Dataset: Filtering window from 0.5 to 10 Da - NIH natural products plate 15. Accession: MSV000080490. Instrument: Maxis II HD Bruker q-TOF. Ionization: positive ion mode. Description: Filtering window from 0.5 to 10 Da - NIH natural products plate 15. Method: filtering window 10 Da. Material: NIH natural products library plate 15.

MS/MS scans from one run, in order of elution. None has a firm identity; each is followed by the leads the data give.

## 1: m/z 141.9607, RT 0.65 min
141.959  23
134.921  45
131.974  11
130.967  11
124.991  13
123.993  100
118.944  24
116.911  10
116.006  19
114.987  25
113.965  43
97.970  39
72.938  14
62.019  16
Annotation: Likely inorganic or metal-containing ion. Confidence 0.80.

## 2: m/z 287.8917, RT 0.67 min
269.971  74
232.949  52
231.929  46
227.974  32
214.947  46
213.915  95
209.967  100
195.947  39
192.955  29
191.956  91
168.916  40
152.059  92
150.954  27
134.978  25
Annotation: Likely inorganic or metal-containing ion. Confidence 0.65.

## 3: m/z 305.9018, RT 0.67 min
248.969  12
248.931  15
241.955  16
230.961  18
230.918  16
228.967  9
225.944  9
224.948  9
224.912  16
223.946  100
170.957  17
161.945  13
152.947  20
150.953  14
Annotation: Likely inorganic or metal-containing ion. Confidence 0.80.

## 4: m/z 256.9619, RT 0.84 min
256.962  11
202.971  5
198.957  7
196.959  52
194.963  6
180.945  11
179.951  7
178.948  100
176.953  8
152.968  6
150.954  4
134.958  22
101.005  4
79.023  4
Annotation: Likely inorganic or metal-containing ion. Confidence 0.80.

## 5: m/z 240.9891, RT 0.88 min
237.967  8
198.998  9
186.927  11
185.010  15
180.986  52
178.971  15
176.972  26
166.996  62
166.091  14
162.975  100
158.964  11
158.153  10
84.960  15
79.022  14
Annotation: Likely inorganic or metal-containing ion. Confidence 0.80.

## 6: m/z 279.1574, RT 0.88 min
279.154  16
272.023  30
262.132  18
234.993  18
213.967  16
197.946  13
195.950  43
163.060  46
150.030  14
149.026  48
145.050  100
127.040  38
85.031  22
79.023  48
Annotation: The ion is C11H23N2O6+.

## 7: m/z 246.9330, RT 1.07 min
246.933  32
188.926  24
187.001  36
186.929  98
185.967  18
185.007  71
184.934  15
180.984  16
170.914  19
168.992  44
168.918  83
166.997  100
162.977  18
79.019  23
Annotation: Likely inorganic or metal-containing ion. This scan alone may not settle the call. Confidence 0.78.

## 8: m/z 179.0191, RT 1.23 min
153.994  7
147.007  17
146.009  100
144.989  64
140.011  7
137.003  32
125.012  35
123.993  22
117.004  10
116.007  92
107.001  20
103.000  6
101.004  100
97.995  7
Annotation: The ion is C4H12NaO2S2+. This scan alone may not settle the call. Much of the strong signal is not assigned to this ion.
